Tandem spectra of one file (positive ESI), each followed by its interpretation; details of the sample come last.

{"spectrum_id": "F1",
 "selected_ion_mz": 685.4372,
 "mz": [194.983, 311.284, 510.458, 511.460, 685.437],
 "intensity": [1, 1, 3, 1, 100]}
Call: Tentative composition C37H67O7P2+. A better scan would help confirm this. Eluted at 7.2 min.

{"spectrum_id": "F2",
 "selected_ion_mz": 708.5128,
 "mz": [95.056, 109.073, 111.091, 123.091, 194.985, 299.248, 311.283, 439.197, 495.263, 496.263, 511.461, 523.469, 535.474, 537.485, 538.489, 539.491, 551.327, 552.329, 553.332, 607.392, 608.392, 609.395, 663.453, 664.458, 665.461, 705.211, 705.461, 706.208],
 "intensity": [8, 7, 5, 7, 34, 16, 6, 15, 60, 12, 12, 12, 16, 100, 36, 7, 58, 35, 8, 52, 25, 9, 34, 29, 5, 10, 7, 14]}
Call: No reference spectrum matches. Formula: undetermined. Losses from the precursor: C2H7N to 663.453. Fragments with one fitting formula: 123.091 C7H11N2+, 111.091 C6H11N2+. Eluted at 7.3 min.

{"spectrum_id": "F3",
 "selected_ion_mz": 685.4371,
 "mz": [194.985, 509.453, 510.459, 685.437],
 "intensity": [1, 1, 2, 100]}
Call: Tentative composition C37H67O7P2+. A better scan would help confirm this. Eluted at 7.3 min.

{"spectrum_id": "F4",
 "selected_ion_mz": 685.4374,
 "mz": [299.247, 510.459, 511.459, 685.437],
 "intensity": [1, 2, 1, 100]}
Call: Tentative composition C37H67O7P2+. A better scan would help confirm this. Eluted at 7.3 min.

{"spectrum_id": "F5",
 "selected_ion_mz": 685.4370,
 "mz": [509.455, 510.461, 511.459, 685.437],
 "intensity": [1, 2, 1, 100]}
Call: Tentative composition C37H67O7P2+. A better scan would help confirm this. Eluted at 7.3 min.

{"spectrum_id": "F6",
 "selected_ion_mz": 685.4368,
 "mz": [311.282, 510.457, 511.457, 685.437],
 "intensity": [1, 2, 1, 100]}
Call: Tentative composition C37H67O7P2+. A better scan would help confirm this. (p = 0.87). Eluted at 7.4 min.

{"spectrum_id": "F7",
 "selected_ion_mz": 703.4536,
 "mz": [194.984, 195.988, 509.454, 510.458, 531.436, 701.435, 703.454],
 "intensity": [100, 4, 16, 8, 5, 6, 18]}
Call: Tentative composition C35H69NaO10P+. Eluted at 7.5 min.
Annotated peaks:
- 703.454: precursor
- 509.454: C30H62NaO4+

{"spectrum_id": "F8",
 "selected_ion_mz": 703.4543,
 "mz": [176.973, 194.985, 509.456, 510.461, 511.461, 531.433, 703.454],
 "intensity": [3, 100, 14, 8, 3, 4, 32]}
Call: Tentative composition C35H69NaO10P+. Eluted at 7.5 min.
Annotated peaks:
- 703.454: precursor
- 509.456: C32H61O4+

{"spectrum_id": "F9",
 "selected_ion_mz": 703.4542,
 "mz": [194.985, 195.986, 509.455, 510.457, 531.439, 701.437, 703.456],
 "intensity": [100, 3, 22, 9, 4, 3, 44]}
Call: Tentative composition C35H69NaO10P+. Eluted at 7.5 min.
Annotated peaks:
- 703.456: precursor
- 509.455: C30H62NaO4+

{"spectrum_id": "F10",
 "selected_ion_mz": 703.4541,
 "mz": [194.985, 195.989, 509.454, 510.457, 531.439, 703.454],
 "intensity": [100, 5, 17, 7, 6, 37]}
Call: Tentative composition C35H69NaO10P+. Eluted at 7.6 min.
Annotated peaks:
- 703.454: precursor
- 531.439: C32H60NaO4+
- 509.454: C30H62NaO4+

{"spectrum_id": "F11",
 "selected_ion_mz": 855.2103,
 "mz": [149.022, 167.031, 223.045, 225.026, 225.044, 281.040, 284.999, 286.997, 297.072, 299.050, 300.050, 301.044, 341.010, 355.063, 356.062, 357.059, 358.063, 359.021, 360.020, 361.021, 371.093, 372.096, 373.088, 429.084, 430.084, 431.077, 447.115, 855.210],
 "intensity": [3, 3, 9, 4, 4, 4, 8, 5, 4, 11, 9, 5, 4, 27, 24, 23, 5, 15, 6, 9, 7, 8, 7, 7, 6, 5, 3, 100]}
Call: Tentative composition C42H40NaO18+. A better scan would help confirm this. (p = 0.75). Eluted at 7.6 min.
Annotated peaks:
- 855.210: precursor
- 431.077: C24H15O8+
- 373.088: C17H18NaO8+
- 372.096: C21H17NaO5+•
- 361.021: C7H14NaO15+
- 359.021: C11H12NaO12+
- 357.059: C18H13O8+
- 355.063: C13H16NaO10+
- 341.010: C11H10NaO11+
- 297.072: C15H14NaO5+
- 223.045: C7H11O8+
- 167.031: C6H8NaO4+

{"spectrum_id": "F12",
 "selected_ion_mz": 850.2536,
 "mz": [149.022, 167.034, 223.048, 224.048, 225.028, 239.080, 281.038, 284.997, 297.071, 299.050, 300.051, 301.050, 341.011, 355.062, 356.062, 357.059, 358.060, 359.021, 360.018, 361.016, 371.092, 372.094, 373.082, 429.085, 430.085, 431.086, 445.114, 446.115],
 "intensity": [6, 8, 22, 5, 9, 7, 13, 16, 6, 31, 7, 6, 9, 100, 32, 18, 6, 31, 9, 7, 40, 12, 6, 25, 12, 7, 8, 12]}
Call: Tentative composition C42H44NO18+. Another ion of the same compound would help confirm this. (p = 0.73). Eluted at 7.7 min.
Annotated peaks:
- 445.114: C22H21O10+
- 429.085: C24H15NO7+•
- 371.092: C23H15O5+
- 357.059: C18H13O8+
- 356.062: C14H14NO10+
- 284.997: C6H7NO12+•
- 223.048: C10H9NO5+•
- 167.034: C8H7O4+
- 149.022: C8H5O3+

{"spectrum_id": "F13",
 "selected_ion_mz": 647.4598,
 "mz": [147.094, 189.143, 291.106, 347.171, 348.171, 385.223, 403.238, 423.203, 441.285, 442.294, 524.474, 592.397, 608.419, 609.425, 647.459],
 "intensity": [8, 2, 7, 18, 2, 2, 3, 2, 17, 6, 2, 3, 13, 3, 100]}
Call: Tentative composition C42H64O3P+. The call may need more than this one scan. Eluted at 7.9 min.

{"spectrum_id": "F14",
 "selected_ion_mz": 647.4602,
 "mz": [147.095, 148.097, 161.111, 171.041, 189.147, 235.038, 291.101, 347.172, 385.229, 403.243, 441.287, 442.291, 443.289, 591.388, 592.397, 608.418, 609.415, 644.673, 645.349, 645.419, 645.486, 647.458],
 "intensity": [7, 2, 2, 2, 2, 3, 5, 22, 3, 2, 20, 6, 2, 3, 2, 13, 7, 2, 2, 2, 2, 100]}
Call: Tentative composition C42H64O3P+. The call may need more than this one scan. Eluted at 7.9 min.

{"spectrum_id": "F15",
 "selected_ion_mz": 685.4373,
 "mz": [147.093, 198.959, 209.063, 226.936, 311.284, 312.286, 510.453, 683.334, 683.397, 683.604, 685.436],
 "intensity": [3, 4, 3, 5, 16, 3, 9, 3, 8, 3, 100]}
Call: Composition C42H63NaO4P+; not identified further. Another ion of the same compound would help confirm this. Eluted at 7.9 min.

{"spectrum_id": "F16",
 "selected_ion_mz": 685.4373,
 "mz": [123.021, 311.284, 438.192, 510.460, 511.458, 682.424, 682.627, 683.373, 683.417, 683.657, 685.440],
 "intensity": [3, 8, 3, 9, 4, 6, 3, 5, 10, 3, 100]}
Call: Composition C42H63NaO4P+; not identified further. Another ion of the same compound would help confirm this. Eluted at 7.9 min.

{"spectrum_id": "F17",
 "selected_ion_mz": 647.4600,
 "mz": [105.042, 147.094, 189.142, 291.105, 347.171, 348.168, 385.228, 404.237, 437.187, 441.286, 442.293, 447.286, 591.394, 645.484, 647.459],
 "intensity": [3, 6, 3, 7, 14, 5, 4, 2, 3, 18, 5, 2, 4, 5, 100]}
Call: Tentative composition C42H64O3P+. The call may need more than this one scan. Eluted at 8.0 min.

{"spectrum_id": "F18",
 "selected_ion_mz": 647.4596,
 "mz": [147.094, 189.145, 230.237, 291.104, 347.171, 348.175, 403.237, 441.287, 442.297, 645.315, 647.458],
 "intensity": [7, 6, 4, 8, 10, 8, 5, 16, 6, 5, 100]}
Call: Tentative composition C42H64O3P+. The call may need more than this one scan. Eluted at 8.1 min.

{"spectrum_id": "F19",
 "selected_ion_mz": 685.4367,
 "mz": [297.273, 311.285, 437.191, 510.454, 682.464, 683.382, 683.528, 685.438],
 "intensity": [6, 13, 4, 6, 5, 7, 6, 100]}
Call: Composition C42H63NaO4P+; not identified further. Another ion of the same compound would help confirm this. Eluted at 8.2 min.

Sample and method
Species named by the depositors: Skin microbe isolates
Mass spectrometer: impact HD
Preparation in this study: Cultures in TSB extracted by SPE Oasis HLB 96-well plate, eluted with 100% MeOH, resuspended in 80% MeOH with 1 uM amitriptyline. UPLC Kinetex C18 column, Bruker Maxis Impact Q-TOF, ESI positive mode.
Sample metadata: extract: SPE HLB, 100% MeOH elution; medium: TSB; setting: human skin isolate; material: culture extract of skin isolate
Data set: Human Skin Microbiome Isolates
